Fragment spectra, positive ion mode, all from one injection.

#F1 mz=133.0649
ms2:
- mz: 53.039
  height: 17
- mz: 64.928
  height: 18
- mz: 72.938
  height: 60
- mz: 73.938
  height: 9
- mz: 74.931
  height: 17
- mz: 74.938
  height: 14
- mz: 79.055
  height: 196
  label: "C6H7+ loss of C3H2O"
- mz: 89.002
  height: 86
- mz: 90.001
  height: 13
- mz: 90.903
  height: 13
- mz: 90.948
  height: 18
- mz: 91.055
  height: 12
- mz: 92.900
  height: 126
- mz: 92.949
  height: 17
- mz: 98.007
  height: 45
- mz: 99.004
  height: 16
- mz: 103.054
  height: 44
  label: "C8H7+ loss of CH2O"
- mz: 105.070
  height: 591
  label: "C8H9+ loss of CO"
- mz: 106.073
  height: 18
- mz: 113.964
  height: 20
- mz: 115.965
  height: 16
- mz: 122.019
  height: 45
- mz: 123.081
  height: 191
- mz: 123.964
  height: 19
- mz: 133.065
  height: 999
  label: "C9H9O+ (precursor)"
Assignment: C9H9O+; most likely C9H10O2 as [M+H-H2O]+. No structure assigned. Class: Benzene and substituted derivatives. This scan alone may not settle the call. Estimated probability 0.81. Observed at 354 s.
Candidates for C9H10O2 [M+H-H2O]+, with the chance of each: 3,4-Dimethylbenzoic acid, Cc1ccc(C(=O)O)cc1C, p=0.08 | 3,5-dimethylbenzoic acid, Cc1cc(C)cc(C(=O)O)c1, p=0.06 | 4-ethylbenzoic-acid, CCc1ccc(C(=O)O)cc1, p=0.06 | other, p=0.80

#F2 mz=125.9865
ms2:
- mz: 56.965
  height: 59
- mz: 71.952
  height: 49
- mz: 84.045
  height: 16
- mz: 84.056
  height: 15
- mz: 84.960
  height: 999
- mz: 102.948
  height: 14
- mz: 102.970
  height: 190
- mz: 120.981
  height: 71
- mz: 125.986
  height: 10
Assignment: Likely calcium adduct ion: CaC3H4NO2+. Estimated probability 0.65. Observed at 362 s.

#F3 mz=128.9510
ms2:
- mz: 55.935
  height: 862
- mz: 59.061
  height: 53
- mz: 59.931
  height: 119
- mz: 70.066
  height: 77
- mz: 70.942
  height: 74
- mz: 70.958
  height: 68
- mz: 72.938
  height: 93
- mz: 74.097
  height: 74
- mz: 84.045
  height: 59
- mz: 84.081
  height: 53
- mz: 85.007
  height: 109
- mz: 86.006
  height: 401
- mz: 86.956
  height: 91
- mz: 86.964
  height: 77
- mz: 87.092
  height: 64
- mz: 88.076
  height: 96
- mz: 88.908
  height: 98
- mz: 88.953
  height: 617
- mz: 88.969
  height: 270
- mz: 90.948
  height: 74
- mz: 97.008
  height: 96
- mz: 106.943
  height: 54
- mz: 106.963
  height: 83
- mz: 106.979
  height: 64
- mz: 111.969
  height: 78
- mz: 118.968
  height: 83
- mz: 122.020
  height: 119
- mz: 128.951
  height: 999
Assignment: Reads as inorganic or metal-containing ion. Estimated probability 0.80. Observed at 361 s.

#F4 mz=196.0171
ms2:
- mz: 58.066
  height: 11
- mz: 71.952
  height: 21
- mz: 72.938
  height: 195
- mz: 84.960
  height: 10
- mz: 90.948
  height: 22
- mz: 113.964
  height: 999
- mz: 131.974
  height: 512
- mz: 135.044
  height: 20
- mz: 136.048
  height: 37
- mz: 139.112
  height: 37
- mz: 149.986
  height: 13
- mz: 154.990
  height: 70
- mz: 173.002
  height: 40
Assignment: Reads as inorganic or metal-containing ion. Estimated probability 0.80. Observed at 368 s.

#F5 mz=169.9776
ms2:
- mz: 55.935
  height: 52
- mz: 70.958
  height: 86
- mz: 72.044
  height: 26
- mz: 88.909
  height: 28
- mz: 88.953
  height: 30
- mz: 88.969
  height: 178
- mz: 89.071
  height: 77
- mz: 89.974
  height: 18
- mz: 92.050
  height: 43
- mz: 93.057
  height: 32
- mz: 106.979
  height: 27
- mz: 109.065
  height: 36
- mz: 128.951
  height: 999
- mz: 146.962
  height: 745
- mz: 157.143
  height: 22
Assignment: Reads as inorganic or metal-containing ion. Estimated probability 0.80. Observed at 359 s.

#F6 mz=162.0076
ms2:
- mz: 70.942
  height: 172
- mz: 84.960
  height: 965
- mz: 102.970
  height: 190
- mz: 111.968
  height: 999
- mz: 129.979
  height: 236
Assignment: Reads as inorganic or metal-containing ion. Estimated probability 0.80. Observed at 363 s.

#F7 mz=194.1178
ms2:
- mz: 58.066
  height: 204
  label: "C3H8N+"
- mz: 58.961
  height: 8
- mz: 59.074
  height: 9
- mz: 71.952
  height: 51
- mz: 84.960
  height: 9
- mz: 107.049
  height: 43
  label: "C7H7O+ loss of C4H9NO"
- mz: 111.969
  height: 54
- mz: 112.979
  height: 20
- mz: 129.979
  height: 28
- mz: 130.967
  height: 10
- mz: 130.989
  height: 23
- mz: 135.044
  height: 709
  label: "C8H7O2+ loss of C3H9N"
- mz: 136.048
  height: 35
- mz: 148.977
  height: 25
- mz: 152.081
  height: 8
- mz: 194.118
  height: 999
  label: "C11H16NO2+ (precursor)"
Assignment: C11H16NO2+; most likely C11H16NO2 as [M]+. No structure assigned. This scan alone may not settle the call. Estimated probability 0.76. Observed at 372 s.
Candidates for C11H16NO2 [M]+, with the chance of each: (4-carboxyphenyl)methyl-trimethylazanium, C[N+](C)(C)Cc1ccc(C(=O)O)cc1, p=0.43 | (3-carboxyphenyl)methyl-trimethylazanium, C[N+](C)(C)Cc1cccc(C(=O)O)c1, p=0.03 | other, p=0.54

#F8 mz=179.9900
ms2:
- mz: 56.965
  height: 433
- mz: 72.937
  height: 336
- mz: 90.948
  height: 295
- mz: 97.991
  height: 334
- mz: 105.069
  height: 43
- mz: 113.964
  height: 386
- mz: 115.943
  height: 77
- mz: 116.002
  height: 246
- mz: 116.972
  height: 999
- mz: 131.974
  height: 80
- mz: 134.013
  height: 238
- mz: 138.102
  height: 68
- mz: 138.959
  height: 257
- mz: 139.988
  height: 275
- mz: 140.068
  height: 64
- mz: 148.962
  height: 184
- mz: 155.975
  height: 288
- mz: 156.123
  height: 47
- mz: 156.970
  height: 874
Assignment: Reads as inorganic or metal-containing ion. Estimated probability 0.80. Observed at 369 s.

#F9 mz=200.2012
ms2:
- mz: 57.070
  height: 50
  label: "C4H9+"
- mz: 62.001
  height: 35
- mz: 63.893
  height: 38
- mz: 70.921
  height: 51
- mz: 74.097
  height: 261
  label: "C4H12N+"
- mz: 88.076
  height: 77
  label: "C4H10NO+"
- mz: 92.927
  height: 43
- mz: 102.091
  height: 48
  label: "C5H12NO+ loss of C7H14"
- mz: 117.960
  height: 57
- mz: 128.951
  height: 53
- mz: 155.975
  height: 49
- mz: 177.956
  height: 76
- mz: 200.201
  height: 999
  label: "C12H26NO+ (precursor)"
Assignment: C12H26NO+; most likely C12H25NO as [M+H]+. No structure assigned. This scan alone may not settle the call. Estimated probability 0.93. Observed at 358 s.
Candidates for C12H25NO [M+H]+, with the chance of each: Dodecanamide, CCCCCCCCCCCC(N)=O, p=0.25 | 4-octylmorpholine, CCCCCCCCN1CCOCC1, p=0.05 | other, p=0.70

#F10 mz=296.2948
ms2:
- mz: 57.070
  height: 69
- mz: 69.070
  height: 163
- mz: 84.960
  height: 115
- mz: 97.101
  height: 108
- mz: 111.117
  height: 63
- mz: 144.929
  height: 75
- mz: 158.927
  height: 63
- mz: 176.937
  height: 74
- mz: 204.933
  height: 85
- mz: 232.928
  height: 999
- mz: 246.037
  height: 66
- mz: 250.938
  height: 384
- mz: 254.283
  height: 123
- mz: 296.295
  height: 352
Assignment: Reads as inorganic or metal-containing ion. Estimated probability 0.80. Observed at 370 s.

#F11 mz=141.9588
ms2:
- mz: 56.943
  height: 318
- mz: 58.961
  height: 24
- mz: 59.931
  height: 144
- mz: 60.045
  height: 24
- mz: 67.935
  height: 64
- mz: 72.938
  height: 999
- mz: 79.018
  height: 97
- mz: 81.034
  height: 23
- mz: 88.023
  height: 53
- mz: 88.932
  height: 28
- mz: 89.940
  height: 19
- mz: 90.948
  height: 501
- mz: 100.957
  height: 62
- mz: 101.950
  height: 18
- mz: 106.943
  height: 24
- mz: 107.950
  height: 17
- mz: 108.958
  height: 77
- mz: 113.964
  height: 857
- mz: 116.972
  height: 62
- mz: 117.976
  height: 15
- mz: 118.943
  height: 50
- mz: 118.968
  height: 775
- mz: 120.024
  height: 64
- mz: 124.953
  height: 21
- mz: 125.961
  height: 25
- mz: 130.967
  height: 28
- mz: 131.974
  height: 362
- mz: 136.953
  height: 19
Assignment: Reads as inorganic or metal-containing ion. Estimated probability 0.80. Observed at 353 s.

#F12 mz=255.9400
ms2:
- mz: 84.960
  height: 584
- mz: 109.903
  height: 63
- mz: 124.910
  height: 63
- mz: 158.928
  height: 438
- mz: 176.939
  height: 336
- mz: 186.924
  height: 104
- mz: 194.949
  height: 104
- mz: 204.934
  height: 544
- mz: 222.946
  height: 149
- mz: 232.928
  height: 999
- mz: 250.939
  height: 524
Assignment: Reads as inorganic or metal-containing ion. Estimated probability 0.80. Observed at 375 s.

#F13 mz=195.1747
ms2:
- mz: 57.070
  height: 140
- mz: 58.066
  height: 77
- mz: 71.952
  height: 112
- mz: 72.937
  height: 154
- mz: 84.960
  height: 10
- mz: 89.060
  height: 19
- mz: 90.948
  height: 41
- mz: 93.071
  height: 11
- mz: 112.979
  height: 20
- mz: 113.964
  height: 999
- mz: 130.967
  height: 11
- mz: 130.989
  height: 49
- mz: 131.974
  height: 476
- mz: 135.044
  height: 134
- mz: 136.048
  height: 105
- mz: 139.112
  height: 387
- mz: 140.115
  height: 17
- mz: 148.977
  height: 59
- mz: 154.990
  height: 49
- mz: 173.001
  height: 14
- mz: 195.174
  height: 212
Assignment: Tentative composition C13H23O+. This ion alone may not settle the call. Some main peaks are unassigned, so the spectrum may be mixed. Observed at 364 s.

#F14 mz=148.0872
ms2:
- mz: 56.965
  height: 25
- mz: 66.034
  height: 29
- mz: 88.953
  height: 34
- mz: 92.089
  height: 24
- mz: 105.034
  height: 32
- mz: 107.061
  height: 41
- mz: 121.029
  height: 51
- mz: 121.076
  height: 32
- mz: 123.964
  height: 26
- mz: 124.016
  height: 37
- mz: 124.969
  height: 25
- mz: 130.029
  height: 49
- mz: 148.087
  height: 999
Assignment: Ion formula C8H10N3+; adduct and structure open. This scan alone may not settle the call. Observed at 374 s.

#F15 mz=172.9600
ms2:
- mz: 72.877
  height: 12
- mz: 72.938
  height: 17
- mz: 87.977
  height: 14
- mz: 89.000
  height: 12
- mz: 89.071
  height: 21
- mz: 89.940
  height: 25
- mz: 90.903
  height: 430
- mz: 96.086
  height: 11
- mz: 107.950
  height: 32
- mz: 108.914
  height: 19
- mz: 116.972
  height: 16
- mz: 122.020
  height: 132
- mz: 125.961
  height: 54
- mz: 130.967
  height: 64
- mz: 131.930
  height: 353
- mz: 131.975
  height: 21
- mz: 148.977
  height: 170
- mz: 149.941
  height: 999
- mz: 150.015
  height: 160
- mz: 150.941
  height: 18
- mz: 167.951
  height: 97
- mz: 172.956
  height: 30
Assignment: Reads as inorganic or metal-containing ion. Estimated probability 0.80. Observed at 371 s.

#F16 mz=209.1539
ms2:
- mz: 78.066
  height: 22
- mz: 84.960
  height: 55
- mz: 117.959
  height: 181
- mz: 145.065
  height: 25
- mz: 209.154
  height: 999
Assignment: Tentative composition C13H21O2+. Observed at 373 s.

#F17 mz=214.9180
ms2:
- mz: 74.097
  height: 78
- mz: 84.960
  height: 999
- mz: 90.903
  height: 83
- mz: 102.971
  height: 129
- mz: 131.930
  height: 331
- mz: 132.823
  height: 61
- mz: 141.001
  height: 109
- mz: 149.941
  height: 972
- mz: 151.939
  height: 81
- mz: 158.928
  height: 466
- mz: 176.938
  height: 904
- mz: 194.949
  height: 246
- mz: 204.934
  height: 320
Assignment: Reads as inorganic or metal-containing ion. Estimated probability 0.80. Observed at 375 s.

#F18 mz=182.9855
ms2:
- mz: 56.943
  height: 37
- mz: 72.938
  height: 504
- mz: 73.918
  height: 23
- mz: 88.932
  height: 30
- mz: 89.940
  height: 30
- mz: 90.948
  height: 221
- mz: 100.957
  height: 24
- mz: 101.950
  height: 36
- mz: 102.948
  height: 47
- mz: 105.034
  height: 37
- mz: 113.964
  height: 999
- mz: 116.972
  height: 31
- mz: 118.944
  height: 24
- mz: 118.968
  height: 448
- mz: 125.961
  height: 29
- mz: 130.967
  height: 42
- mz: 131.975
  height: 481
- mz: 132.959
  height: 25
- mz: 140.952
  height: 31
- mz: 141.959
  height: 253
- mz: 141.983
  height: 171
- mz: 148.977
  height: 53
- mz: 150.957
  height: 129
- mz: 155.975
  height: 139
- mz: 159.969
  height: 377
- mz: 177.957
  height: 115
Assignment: Reads as inorganic or metal-containing ion. Estimated probability 0.80. Observed at 372 s.

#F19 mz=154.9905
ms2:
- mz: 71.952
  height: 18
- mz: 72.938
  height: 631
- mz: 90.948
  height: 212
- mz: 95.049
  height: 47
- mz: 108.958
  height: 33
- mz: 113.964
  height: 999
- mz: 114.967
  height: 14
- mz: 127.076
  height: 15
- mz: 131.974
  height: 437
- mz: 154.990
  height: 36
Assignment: Reads as inorganic or metal-containing ion. Estimated probability 0.80. Observed at 350 s.

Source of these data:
Mass spectrometer: Q Exactive
Run details: run type: blank
Data set: SEED - Saliva Dataset
